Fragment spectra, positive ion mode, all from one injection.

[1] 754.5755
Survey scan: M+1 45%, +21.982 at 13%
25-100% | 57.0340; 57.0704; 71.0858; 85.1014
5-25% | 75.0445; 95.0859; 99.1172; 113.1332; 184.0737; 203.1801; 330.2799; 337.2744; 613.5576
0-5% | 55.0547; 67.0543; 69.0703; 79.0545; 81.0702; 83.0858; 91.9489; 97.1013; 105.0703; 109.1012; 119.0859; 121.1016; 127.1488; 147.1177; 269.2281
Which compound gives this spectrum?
Losses from the precursor: C2H8NO4P to 613.5576. Fragment formulas: 85.1014 C6H13+, 71.0858 C5H11+, 57.0704 C4H9+. Ion formula probably C43H81NO7P+. Class: Glycerophospholipids. Estimated probability 0.86. It comes off at 12.8 min. Energy setting: 27.5.

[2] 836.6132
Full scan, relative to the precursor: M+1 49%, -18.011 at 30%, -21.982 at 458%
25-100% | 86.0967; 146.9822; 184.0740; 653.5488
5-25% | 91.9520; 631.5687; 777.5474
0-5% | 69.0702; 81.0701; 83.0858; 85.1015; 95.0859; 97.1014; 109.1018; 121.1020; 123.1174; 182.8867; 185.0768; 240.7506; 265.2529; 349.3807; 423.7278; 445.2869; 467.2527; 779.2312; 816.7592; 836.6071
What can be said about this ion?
Fragments: 146.9822 C2H5NaO4P+, 86.0967 C5H12N+. C46H88NNaO8P+; most likely C46H88NO8P as [M+Na]+. No structure assigned. Class: Glycerophospholipids. Estimated probability 0.85. It comes off at 12.8 min. Energy setting: 27.5.

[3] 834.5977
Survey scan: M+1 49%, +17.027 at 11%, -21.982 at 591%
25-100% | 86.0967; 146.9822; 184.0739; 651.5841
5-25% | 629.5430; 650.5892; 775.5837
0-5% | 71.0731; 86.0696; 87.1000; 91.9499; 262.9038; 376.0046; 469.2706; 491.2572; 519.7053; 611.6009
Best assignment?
Ion formula probably C46H86NNaO8P+. Class: Glycerophospholipids. This scan alone may not settle the call. Estimated probability 0.89. It comes off at 12.8 min. Energy setting: 27.5.

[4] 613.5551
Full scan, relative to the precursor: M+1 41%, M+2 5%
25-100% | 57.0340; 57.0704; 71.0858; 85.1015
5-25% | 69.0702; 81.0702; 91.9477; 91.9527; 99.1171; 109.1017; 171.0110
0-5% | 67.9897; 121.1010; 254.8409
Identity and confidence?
By mass alone: 85.1015 C6H13+, 71.0858 C5H11+, 57.0704 C4H9+. Ranked ion formulas (unconfirmed): C41H73O3+ (score 0.86, explains 81%). The first would be C41H72O3 as [M+H]+. It comes off at 12.8 min. Energy setting: 27.5.

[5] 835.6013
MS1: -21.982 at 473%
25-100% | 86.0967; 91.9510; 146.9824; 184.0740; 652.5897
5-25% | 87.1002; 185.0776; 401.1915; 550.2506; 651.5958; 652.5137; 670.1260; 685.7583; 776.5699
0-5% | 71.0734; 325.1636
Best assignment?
Ion formula probably C46H86NNaO8P+. Class: Glycerophospholipids. What was isolated is the M+1 isotope of that ion. Estimated probability 0.87. It comes off at 12.8 min. Energy setting: 27.5.

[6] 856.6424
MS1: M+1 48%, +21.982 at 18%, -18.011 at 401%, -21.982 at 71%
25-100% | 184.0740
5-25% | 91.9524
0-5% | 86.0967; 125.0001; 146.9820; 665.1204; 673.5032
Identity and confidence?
Tentatively the lipid PC 40:3;O (C48H90NO9P, [M+H]+). Estimated probability 0.64. It comes off at 12.8 min. Energy setting: 27.5.

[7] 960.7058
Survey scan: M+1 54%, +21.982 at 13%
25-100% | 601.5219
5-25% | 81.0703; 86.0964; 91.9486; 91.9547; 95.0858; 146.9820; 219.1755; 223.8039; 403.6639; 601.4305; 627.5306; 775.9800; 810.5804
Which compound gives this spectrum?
By mass alone: 95.0858 C7H11+, 86.0964 C5H12N+, 81.0703 C6H9+. It comes off at 12.8 min. Energy setting: 27.5.

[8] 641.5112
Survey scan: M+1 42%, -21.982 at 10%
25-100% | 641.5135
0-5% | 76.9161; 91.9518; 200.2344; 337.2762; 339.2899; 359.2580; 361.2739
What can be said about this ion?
Ion formula C39H70NaO5+; adduct and structure open. Class: Glycerolipids. Estimated probability 0.97. It comes off at 12.8 min. Energy setting: 27.5.

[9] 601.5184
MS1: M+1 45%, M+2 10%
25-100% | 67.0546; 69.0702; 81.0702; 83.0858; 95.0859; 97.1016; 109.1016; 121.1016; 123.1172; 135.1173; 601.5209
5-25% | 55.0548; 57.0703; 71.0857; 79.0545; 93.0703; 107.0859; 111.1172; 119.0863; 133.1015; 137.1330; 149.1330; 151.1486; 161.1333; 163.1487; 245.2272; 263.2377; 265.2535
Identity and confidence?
C39H69O4+; most likely C39H70O5 as [M+H-H2O]+. No structure assigned. Class: Glycerolipids. Estimated probability 0.90. It comes off at 12.8 min. Energy setting: 27.5.

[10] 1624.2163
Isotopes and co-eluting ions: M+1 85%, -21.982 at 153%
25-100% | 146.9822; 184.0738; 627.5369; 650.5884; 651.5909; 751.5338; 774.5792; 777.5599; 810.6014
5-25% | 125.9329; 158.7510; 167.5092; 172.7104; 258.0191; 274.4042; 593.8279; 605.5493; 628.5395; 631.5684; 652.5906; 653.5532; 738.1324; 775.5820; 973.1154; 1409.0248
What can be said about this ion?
Ion formula probably C92H173N2O16P2+. This ion alone may not settle the call. Much of the strong signal is not assigned to this ion. It comes off at 12.9 min. Energy setting: 27.5.

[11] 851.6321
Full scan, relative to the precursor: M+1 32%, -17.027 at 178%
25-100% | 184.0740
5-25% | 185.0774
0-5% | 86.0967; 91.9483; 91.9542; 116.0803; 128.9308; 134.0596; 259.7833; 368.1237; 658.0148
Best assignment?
Ion formula probably C49H89NO8P+. It comes off at 12.9 min. Energy setting: 27.5.

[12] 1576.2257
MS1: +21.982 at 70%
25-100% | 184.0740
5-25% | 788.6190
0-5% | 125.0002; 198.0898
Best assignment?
[2M+H]+ of PC 36:1, C44H86NO8P. This ion alone may not settle the call. Estimated probability 0.91. It comes off at 12.9 min. Energy setting: 27.5.

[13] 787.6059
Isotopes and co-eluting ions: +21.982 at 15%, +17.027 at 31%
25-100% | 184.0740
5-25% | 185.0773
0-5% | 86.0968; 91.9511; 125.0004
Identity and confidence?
Ion formula C44H85NO8P+; adduct and structure open. Class: Glycerophospholipids. What was isolated is the M+1 isotope of that ion. Estimated probability 0.97. It comes off at 12.9 min. Energy setting: 27.5.

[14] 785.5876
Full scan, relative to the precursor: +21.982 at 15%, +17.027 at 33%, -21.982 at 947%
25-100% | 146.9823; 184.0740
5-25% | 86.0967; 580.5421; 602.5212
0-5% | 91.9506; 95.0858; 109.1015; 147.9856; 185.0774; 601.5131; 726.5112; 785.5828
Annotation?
Ion formula probably C42H84NNaO8P+. What was isolated is the M+1 isotope of that ion. Estimated probability 0.71. It comes off at 12.9 min. Energy setting: 27.5.

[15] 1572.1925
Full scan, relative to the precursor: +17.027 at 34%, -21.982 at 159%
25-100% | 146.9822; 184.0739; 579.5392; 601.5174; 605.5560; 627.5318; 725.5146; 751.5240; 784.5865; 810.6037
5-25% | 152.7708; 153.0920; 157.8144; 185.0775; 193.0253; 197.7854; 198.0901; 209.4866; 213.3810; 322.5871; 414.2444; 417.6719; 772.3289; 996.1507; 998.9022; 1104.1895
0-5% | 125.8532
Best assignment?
Ion formula probably C88H169N2O16P2+. This ion alone may not settle the call. Much of the strong signal is not assigned to this ion. It comes off at 12.9 min. Energy setting: 27.5.

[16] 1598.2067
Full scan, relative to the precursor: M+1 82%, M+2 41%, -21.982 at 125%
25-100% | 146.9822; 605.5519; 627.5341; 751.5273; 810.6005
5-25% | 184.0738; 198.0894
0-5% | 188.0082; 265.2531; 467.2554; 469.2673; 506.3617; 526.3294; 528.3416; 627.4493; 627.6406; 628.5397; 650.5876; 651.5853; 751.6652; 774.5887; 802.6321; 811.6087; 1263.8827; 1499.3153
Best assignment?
Ion formula C88H172N2NaO16P2+; adduct and structure open. This ion alone may not settle the call. Much of the strong signal is not assigned to this ion. It comes off at 12.9 min. Energy setting: 27.5.

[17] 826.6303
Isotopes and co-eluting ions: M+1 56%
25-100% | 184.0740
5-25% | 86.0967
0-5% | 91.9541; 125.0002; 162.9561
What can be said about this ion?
Ion formula probably C47H89NO8P+. Class: Glycerophospholipids. Estimated probability 0.87. It comes off at 12.9 min. Energy setting: 27.5.

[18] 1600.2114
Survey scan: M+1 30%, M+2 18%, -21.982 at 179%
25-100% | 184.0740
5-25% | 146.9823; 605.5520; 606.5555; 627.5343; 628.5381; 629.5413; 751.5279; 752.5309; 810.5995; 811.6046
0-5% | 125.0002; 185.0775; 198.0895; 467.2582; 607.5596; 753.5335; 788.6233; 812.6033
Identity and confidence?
Ion formula probably C90H173N2O16P2+. It comes off at 12.9 min. Energy setting: 27.5.

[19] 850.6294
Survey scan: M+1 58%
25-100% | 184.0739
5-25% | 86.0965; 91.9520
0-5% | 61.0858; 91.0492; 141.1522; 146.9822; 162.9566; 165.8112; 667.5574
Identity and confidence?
Ion formula probably C49H89NO8P+. It comes off at 13.0 min. Energy setting: 27.5.

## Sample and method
Source: Mus musculus
Mass spectrometer: Thermo Q Exactive Orbitrap
Study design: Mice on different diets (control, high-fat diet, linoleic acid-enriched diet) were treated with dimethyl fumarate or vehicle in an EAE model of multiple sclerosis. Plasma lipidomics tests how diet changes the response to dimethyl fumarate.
Treatment: dimethyl fumarate
Medium: control diet
Material: blood plasma
This injection: sample source: Plasma; chromatography: Reversed phase; Thermo Acclaim C30 (150 x 2.1mm,3um)
Dataset: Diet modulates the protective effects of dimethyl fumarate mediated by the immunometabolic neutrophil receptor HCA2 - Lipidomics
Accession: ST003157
